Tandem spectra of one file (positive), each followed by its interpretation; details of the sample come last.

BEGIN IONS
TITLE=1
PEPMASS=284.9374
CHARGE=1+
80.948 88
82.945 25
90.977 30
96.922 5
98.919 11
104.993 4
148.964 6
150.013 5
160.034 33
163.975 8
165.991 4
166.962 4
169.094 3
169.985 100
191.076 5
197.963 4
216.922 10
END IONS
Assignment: Reads as inorganic or metal-containing ion. tR 0.2 min.

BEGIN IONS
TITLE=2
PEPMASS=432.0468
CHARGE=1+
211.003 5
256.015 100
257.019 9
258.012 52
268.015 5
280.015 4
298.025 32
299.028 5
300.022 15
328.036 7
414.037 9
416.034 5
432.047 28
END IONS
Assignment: Tentatively Nc1nnc(-c2cccc(Cl)c2Cl)c(NC2OC(C(=O)O)C(O)C(O)C2O)n1 (C15H15Cl2N5O6, [M+H]+). tR 2.3 min.
Possible structures for C15H15Cl2N5O6 [M+H]+ (probability): Nc1nnc(-c2cccc(Cl)c2Cl)c(NC2OC(C(=O)O)C(O)C(O)C2O)n1: 0.67; Nc1nc(NC2OC(C(=O)O)C(O)C(O)C2O)nnc1-c1cccc(Cl)c1Cl: 0.06; other: 0.27
Peak assignments: 432.047 precursor; 414.037 C15H14Cl2N5O5+ loss of H2O; 328.036 C12H12Cl2N5O2+; 298.025 C11H10Cl2N5O+; 280.015 C11H8Cl2N5+; 268.015 C10H8Cl2N5+; 256.015 C9H8Cl2N5+

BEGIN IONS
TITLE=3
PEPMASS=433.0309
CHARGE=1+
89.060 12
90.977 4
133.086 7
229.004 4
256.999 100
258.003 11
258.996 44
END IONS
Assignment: Neutral losses: C6H8O6 to 256.999. Low-mass fragments fit 133.086 C6H13O3+, 89.060 C4H9O2+. tR 2.4 min.

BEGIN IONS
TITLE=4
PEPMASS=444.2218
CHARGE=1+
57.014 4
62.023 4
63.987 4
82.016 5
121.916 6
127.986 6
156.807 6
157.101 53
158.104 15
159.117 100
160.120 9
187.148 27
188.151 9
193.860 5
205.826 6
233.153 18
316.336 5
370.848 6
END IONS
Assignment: Ion C21H34NO9+, likely [M+NH4]+ of C21H30O9; structure open. tR 3.4 min.
Peak assignments: 233.153 C15H21O2+; 187.148 C14H19+; 159.117 C12H15+; 157.101 C12H13+

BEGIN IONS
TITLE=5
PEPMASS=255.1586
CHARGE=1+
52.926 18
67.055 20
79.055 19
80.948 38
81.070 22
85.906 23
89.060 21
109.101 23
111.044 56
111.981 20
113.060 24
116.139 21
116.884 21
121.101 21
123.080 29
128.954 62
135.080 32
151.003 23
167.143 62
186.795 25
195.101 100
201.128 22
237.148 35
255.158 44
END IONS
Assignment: Best ion formula, uncertain: C14H23O4+. tR 3.7 min.
Peak assignments: 255.158 precursor; 237.148 C14H21O3+ loss of H2O; 201.128 C14H17O+ loss of 3 H2O; 195.101 C11H15O3+ loss of C3H8O; 167.143 C11H19O+ loss of C3H4O3; 135.080 C9H11O+; 123.080 C8H11O+; 121.101 C9H13+; 113.060 C6H9O2+; 111.044 C6H7O2+; 109.101 C8H13+; 81.070 C6H9+; 79.055 C6H7+; 67.055 C5H7+

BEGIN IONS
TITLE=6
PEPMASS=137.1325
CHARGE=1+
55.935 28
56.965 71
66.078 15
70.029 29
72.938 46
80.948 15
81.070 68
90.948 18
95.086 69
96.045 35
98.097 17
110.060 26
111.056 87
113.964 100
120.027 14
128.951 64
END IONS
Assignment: Ion formula C10H17+; adduct and structure open. Much of the strong signal is not assigned to this ion. tR 3.8 min.

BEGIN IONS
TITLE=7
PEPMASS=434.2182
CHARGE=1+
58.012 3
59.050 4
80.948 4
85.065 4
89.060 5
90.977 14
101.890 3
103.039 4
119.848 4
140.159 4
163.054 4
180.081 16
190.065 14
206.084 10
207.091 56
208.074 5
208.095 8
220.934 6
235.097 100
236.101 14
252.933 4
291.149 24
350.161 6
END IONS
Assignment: Ion formula C24H28N5O3+; adduct and structure open. tR 3.9 min.
Possible structures (probability): Valeryl-4-hydroxyvalsartan, CC(O)CCC(=O)N(Cc1ccc(-c2ccccc2-c2nn[nH]n2)cc1)C(C(=O)O)C(C)C as [M+H-H2O]+: 0.30; C=CCCC(=O)N(Cc1ccc(-c2ccccc2-c2nn[nH]n2)cc1)C(C(=O)O)C(C)C as [M+H]+: 0.27; other: 0.43
Peak assignments: 350.161 C19H20N5O2+ loss of C5H8O; 291.149 C19H19N2O+; 235.097 C14H11N4+; 207.091 C14H11N2+; 190.065 C14H8N+; 180.081 C13H10N+; 163.054 C13H7+; 59.050 C3H7O+

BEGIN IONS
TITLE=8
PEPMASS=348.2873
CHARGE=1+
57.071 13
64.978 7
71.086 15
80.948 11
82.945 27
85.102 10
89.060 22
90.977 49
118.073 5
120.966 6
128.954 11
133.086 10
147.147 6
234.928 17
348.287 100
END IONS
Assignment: Low-mass fragments fit 133.086 C6H13O3+, 89.060 C4H9O2+, 85.102 C6H13+. Possible markers: 133.086 (polyethylene glycol unit), 89.060 (polyethylene glycol unit). tR 5.7 min.

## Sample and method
Sample origin: Homo sapiens
Mass spectrometer: Q Exactive
Material: blood plasma
Data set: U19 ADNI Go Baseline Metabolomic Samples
Tags: plasma
Repository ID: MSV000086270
